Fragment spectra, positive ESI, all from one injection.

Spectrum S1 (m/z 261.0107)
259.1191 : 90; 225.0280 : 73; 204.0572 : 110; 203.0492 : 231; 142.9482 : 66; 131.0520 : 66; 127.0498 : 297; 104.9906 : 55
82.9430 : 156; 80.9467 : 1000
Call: Likely inorganic or metal-containing ion. This scan alone may not settle the call. Observed at 0.3 min.

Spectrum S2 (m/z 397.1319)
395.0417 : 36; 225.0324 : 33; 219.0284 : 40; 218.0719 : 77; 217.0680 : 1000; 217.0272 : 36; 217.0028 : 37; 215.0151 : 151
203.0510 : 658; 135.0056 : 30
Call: Precursor loses C6H12O6 to 217.0680. Tentative formulas, best first: C20H21N4O3S+, score 0.16. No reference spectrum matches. Observed at 0.3 min.

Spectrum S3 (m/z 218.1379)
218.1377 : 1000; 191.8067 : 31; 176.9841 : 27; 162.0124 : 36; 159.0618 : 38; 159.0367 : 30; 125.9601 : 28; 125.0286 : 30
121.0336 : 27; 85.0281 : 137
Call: Ion formula probably C10H20NO4+. Observed at 0.7 min.

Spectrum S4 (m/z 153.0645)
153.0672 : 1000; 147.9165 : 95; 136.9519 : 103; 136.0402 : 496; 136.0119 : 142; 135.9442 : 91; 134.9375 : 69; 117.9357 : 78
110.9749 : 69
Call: Tentative formulas, best first: C7H9N2O2+, score 0.59. Top candidate: [M+H]+ of C7H8N2O2. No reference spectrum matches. Observed at 0.9 min.

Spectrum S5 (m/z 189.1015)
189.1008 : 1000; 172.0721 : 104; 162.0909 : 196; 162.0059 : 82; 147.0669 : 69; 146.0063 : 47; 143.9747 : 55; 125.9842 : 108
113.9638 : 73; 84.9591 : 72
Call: Likely formula C11H12N2O ([M+H]+, ion C11H13N2O+). Observed at 1.4 min.

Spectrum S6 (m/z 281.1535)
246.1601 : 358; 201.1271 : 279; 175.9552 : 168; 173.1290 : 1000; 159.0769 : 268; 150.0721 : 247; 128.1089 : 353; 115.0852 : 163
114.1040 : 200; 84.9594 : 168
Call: Small ions: 115.0852 C5H11N2O+. No confident formula. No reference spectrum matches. Observed at 1.7 min.

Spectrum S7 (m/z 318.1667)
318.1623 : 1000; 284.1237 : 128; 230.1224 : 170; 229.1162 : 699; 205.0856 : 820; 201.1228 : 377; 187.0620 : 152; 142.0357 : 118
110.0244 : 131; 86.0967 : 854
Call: Tentative formulas, best first: C13H24N3O6+, score 0.58. Top candidate: [M+H]+ of C13H23N3O6. If C13H24N3O6+: assigned ions: 284.1237 C12H18N3O5+, 229.1162 C10H17N2O4+, 205.0856 C12H13O3+, 201.1228 C9H17N2O3+, 142.0357 C2H8NO6+, 110.0244 C5H4NO2+, 86.0967 C5H12N+. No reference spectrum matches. Observed at 1.8 min.

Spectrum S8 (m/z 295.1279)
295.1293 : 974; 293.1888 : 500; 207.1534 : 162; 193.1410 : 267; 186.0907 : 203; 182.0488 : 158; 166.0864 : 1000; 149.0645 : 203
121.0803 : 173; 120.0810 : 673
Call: Tentatively Glutamylphenylalanine, NC(CCC(=O)NC(Cc1ccccc1)C(=O)O)C(=O)O (C14H18N2O5, [M+H]+). Observed at 1.9 min.

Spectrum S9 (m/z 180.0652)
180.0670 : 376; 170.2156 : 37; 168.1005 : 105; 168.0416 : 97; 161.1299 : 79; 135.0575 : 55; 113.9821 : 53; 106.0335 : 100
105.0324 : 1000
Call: Ion formula C9H10NO3+; adduct and structure open. This scan alone may not settle the call. Observed at 2.0 min.
Peak formulas, by exact mass: 105.0324: C7H5O+ loss of C2H5NO2; 180.0670: precursor

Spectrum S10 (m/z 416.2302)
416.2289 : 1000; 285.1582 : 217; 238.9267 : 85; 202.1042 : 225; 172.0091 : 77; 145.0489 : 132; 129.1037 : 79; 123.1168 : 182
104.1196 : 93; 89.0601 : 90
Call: Small ions: 123.1168 C9H15+, 89.0601 C4H9O2+. Often a marker: 89.0601 (polyethylene glycol unit); isomers are possible. No confident formula. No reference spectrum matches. Observed at 2.1 min.

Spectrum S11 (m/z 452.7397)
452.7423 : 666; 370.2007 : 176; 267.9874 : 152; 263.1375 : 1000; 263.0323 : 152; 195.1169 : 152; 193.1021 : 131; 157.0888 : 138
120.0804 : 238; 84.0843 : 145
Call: Small ions: 120.0804 C8H10N+. Often a marker: 120.0804 (phenylalanine immonium); isomers are possible. No confident formula. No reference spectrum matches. Observed at 2.2 min.

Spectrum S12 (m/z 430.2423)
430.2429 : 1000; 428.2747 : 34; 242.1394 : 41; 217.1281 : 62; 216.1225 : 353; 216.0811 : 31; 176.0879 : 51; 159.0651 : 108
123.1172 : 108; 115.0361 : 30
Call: Tentatively COC(=O)CCC(=O)OCCN1C(C)(C)CC(OC(=O)CCC(=O)OC)CC1(C)C (C21H35NO8, [M+H]+). This scan alone may not settle the call. Observed at 2.3 min.
Structure candidates for C21H35NO8 [M+H]+, most likely first: COC(=O)CCC(=O)OCCN1C(C)(C)CC(OC(=O)CCC(=O)OC)CC1(C)C (63%); not listed (37%)
Peak formulas, by exact mass: 123.1172: C9H15+; 159.0651: C7H11O4+; 216.0811: C16H10N+; 216.1225: C10H18NO4+; 242.1394: C12H20NO4+; 430.2429: precursor

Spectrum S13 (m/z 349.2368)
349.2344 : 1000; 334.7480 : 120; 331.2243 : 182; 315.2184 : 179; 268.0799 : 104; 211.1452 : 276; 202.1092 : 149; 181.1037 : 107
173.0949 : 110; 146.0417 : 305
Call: Ion formula probably C21H33O4+. Observed at 2.6 min.

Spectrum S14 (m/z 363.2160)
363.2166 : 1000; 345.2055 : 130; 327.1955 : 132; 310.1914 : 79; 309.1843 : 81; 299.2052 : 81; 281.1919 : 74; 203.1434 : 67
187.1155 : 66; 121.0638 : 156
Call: Likely formula C21H30O5 ([M+H]+, ion C21H31O5+). Observed at 2.7 min.
Structure candidates for C21H30O5 [M+H]+, most likely first: 18-hydroxycorticosterone, CC12CCC(=O)C=C1CCC1C2C(O)CC2(CO)C(C(=O)CO)CCC12 (21%); Hydrocortisone, CC12CCC(=O)C=C1CCC1C2C(O)CC2(C)C1CCC2(O)C(=O)CO (8%); 5beta-Dihydroaldosterone, CC12CCC(=O)CC1CCC1C2C(O)CC2(C=O)C(C(=O)CO)CCC12 (4%); not listed (67%)
Peak formulas, by exact mass: 121.0638: C8H9O+; 203.1434: C14H19O+; 309.1843: C21H25O2+ loss of 3 H2O; 327.1955: C21H27O3+ loss of 2 H2O; 345.2055: C21H29O4+ loss of H2O; 363.2166: precursor

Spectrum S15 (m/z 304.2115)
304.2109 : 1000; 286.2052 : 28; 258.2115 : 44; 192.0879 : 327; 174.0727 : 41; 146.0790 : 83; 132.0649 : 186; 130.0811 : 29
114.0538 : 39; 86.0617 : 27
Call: Small ions: 132.0649 C5H10NO3+. Tentative formulas, best first: C15H30NO5+, score 0.19. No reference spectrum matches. Observed at 2.7 min.

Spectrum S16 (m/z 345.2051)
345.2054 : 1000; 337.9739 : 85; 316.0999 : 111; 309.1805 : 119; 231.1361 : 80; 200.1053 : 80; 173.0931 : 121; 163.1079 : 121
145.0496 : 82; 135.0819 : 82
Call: Ion formula probably C21H29O4+. Observed at 2.8 min.

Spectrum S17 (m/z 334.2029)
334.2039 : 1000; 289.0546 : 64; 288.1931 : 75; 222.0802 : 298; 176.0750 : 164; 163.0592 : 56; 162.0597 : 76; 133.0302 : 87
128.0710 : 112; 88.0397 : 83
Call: Likely formula C16H31NO4S ([M+H]+, ion C16H32NO4S+). This scan alone may not settle the call. Observed at 2.9 min.
Peak formulas, by exact mass: 88.0397: C3H6NO2+; 128.0710: C6H10NO2+; 133.0302: C5H9O2S+; 176.0750: C7H14NO2S+; 222.0802: C8H16NO4S+; 334.2039: precursor

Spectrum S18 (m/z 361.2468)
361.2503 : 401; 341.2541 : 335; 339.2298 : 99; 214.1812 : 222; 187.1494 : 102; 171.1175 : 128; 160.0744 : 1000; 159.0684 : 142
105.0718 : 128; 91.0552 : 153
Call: Likely formula C21H32N2O3 ([M+H]+, ion C21H33N2O3+). This scan alone may not settle the call. Observed at 2.9 min.
Peak formulas, by exact mass: 91.0552: C7H7+; 160.0744: C10H10NO+; 171.1175: C13H15+; 214.1812: C12H24NO2+; 361.2503: precursor

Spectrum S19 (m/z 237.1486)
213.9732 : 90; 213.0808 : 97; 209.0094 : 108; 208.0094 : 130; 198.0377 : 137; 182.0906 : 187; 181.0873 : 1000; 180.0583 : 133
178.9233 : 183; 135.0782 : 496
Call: Ion formula probably C14H21O3+. Observed at 3.0 min.

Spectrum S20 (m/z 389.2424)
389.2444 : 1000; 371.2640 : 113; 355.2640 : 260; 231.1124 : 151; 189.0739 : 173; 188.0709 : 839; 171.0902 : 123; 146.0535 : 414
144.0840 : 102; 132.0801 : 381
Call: Likely formula C22H32N2O4 ([M+H]+, ion C22H33N2O4+). Observed at 3.1 min.
Structure candidates for C22H32N2O4 [M+H]+, most likely first: O=C(CCCCCCCCCCO)NC(Cc1c[nH]c2ccccc12)C(=O)O (38%); CC(O)CCCCCCCCC(=O)NC(Cc1c[nH]c2ccccc12)C(=O)O (in silico) (3%); not listed (59%)
Peak formulas, by exact mass: 132.0801: C9H10N+; 171.0902: C11H11N2+; 188.0709: C11H10NO2+; 231.1124: C13H15N2O2+; 389.2444: precursor

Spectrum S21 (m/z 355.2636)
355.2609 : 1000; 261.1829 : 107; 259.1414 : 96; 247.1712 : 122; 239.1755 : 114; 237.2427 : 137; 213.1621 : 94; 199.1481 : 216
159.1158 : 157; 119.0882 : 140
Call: Ion formula probably C24H35O2+. Observed at 3.1 min.

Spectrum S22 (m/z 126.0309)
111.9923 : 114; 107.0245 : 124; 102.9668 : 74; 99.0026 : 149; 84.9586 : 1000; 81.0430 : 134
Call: Ion formula probably C2H9NO3P+. Some main peaks are unassigned, so the spectrum may be mixed. Observed at 3.7 min.

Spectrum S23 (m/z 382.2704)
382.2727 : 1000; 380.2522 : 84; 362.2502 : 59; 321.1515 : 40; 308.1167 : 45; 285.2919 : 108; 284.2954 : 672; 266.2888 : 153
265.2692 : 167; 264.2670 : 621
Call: Probably SPBP 18:0;O2, C18H40NO5P, as [M+H]+. Observed at 3.8 min.

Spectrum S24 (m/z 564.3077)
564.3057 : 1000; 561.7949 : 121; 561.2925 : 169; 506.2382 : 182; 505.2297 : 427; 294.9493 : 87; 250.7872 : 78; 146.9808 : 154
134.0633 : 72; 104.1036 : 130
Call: Tentatively the lipid LPC 20:5 (C28H48NO7P, [M+Na]+). Observed at 3.8 min.

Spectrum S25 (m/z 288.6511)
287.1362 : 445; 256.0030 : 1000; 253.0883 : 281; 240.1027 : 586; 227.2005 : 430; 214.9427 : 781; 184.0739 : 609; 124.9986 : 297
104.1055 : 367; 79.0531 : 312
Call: No confident formula. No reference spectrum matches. Observed at 4.1 min.

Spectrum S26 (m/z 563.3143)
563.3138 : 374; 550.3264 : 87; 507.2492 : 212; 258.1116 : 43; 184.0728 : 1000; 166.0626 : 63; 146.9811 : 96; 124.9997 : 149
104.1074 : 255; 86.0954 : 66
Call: Precursor loses C4H8 to 507.2492. Small ions: 104.1074 C5H14NO+, 86.0954 C5H12N+. Often a marker: 104.1074 (choline); isomers are possible. No confident formula. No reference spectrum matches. Observed at 4.2 min.

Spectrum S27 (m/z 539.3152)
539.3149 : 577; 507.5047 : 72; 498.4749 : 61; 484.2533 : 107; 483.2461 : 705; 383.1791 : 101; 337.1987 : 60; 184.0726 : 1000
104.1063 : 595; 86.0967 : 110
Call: Small ions: 104.1063 C5H14NO+, 86.0967 C5H12N+. Often a marker: 104.1063 (choline); isomers are possible. No confident formula. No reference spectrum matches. Observed at 4.3 min.

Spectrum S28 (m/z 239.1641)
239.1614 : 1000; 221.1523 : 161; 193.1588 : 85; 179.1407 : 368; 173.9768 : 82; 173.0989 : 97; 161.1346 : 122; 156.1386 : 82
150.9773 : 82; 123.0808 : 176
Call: Precursor loses H2O to 221.1523, CH2O2 to 193.1588. No confident formula. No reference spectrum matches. Observed at 4.4 min.

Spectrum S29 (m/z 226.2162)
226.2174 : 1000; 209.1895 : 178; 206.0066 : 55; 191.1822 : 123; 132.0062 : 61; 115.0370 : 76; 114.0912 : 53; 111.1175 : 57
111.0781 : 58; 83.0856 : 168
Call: Likely formula C14H27NO ([M+H]+, ion C14H28NO+). Observed at 4.4 min.

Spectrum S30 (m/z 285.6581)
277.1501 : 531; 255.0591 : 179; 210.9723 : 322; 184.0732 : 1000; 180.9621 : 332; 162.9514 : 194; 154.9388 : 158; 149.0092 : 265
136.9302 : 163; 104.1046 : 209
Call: No confident formula. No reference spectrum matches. Observed at 4.5 min.

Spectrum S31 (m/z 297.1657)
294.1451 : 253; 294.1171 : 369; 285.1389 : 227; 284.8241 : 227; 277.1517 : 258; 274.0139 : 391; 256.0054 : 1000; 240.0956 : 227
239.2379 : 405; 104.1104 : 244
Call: No confident formula. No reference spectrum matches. Observed at 4.5 min.

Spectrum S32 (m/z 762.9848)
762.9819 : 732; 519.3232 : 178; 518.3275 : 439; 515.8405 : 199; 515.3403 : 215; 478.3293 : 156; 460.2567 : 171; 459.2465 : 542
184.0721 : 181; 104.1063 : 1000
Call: Small ions: 104.1063 C5H14NO+. Often a marker: 104.1063 (choline); isomers are possible. No confident formula. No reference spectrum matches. Observed at 4.5 min.

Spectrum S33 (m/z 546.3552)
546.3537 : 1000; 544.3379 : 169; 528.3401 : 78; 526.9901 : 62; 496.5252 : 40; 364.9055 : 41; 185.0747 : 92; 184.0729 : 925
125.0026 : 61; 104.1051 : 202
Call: Ion formula probably C28H53NO7P+. Observed at 4.5 min.
Peak formulas, by exact mass: 184.0729: C5H15NO4P+; 528.3401: C28H51NO6P+ loss of H2O; 546.3537: precursor

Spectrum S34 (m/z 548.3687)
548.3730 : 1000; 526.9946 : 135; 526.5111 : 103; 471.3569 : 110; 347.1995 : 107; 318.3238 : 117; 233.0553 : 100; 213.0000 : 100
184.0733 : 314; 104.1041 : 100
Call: Tentatively the lipid LPC 20:2 (C28H54NO7P, [M+H]+). Observed at 5.0 min.

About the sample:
Mass spectrometer: maXis
Sample metadata: run type: pooled QC
Dataset: CalTech murine model autism study
